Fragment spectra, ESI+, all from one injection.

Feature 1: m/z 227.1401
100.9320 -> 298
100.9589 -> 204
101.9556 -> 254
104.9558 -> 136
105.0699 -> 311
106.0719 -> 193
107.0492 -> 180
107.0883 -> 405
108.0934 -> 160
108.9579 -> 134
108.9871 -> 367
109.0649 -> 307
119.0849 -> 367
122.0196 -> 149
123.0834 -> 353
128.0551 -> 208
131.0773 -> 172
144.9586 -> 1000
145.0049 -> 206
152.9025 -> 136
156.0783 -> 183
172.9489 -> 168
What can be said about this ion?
Fragments with one fitting formula: 109.0649 C7H9O+, 107.0492 C7H7O+, 105.0699 C8H9+. tR 1397 s.

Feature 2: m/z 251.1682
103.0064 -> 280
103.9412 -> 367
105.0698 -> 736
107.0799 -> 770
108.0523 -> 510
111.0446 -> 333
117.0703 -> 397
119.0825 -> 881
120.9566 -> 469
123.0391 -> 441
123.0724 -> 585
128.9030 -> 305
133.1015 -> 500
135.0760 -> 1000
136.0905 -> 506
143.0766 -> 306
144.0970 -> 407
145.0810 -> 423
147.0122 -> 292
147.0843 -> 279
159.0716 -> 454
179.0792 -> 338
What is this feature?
Unassigned. tR 1510 s.

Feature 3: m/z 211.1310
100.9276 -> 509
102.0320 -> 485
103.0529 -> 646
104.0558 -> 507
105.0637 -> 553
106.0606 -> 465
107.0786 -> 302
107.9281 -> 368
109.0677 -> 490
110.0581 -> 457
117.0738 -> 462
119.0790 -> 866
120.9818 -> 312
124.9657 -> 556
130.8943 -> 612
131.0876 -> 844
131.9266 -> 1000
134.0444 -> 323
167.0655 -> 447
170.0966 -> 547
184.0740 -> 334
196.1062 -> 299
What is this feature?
No confident match or formula. tR 1524 s.

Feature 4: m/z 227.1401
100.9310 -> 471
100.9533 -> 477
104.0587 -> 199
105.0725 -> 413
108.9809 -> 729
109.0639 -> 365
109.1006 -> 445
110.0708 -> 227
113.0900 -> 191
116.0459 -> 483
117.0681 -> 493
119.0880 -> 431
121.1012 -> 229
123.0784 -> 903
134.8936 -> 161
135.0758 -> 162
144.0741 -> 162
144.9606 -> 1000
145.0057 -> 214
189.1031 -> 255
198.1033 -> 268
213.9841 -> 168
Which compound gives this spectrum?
Fragments with one fitting formula: 121.1012 C9H13+. tR 1450 s.

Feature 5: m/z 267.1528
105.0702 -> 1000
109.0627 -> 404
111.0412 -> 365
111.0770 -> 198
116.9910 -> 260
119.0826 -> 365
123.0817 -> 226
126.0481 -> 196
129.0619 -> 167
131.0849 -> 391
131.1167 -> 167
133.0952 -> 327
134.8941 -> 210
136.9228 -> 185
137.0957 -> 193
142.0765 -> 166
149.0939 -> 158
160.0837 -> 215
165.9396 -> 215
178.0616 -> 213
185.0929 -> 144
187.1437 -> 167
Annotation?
Fragments with one fitting formula: 137.0957 C9H13O+, 105.0702 C8H9+. tR 1497 s.

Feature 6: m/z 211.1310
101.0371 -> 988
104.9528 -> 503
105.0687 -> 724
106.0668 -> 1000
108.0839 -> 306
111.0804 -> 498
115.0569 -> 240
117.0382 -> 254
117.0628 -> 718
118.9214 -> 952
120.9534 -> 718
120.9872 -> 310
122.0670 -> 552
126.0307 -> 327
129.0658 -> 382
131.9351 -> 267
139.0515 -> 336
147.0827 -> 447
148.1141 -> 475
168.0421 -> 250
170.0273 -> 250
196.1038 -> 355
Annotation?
Possibly a dimer of the ion at 106.0668. Fragments with one fitting formula: 111.0804 C7H11O+. tR 1482 s.

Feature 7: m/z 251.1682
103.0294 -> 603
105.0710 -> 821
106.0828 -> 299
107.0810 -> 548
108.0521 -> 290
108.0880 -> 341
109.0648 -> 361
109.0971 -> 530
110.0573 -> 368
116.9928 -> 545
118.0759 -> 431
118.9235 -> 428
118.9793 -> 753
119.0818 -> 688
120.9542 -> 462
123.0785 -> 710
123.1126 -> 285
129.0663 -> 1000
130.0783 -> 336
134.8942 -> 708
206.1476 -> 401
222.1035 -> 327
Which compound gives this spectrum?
Unassigned. tR 1528 s.

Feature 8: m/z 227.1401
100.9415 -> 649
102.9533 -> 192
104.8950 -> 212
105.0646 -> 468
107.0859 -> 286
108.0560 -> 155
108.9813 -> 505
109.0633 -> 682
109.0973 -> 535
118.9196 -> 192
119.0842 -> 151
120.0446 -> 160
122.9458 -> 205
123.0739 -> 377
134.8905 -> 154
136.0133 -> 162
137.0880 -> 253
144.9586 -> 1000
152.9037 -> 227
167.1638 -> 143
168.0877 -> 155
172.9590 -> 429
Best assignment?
Fragments with one fitting formula: 107.0859 C8H11+. tR 1541 s.

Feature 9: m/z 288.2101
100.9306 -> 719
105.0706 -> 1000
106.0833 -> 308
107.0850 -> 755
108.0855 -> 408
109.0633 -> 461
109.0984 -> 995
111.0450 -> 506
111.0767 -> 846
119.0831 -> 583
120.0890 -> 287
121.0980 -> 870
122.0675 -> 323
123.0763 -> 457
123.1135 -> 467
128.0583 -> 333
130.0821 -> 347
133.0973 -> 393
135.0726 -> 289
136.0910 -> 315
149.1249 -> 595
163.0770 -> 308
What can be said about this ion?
No confident match or formula. tR 1504 s.

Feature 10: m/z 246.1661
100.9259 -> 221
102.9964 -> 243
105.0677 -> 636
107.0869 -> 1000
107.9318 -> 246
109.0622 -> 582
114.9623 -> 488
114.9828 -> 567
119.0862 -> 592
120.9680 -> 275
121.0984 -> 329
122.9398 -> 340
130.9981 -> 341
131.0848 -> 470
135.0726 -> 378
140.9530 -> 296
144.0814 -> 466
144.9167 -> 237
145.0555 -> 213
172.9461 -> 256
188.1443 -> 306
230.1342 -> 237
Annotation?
No confident match or formula. tR 1526 s.

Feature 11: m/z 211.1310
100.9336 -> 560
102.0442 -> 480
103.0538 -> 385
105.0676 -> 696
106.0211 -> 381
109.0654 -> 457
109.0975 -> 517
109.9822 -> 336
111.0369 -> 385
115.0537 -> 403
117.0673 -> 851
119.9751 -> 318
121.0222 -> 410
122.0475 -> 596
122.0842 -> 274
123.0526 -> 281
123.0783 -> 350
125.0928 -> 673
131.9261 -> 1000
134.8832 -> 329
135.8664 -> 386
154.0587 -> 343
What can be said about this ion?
Best ion formula, uncertain: C10H20NaO3+. Some main peaks are unassigned, so the spectrum may be mixed. tR 1516 s.

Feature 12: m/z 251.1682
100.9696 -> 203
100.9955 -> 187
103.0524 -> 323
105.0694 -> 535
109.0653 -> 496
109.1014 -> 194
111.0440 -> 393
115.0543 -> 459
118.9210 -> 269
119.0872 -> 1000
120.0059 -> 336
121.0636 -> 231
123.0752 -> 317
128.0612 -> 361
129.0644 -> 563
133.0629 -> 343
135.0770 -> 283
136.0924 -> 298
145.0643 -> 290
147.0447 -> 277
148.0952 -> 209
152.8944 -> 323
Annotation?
No annotation. tR 1472 s.

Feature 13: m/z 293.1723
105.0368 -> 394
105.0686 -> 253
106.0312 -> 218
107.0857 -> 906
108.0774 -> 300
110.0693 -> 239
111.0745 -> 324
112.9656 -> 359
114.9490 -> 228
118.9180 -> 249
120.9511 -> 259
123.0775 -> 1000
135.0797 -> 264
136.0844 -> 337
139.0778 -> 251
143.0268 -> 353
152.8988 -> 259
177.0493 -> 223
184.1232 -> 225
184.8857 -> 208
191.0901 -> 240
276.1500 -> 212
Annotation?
Fragments with one fitting formula: 107.0857 C8H11+. tR 1380 s.

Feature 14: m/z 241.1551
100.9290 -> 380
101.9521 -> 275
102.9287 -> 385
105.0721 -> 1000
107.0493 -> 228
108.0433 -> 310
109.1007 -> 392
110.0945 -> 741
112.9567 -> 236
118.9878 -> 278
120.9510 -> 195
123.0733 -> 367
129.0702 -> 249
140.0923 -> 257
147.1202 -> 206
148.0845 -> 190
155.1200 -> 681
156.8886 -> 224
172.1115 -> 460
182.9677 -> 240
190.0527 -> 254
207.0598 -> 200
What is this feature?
Best ion formula, uncertain: C12H21N2O3+. Some main peaks are unassigned, so the spectrum may be mixed. tR 1378 s.

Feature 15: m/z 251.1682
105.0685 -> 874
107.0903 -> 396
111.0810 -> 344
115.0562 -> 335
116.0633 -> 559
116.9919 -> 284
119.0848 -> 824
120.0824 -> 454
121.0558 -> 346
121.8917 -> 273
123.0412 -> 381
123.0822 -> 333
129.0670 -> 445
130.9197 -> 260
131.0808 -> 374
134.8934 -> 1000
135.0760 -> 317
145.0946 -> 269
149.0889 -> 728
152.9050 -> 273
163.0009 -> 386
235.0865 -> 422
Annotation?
Unknown. tR 1444 s.

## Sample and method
Listed for the study as a whole: rat, mouse
Instrument: 6530 QTOF/MS
Preparation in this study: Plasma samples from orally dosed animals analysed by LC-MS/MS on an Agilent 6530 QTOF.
Time: 1 h
Material: plasma
Study: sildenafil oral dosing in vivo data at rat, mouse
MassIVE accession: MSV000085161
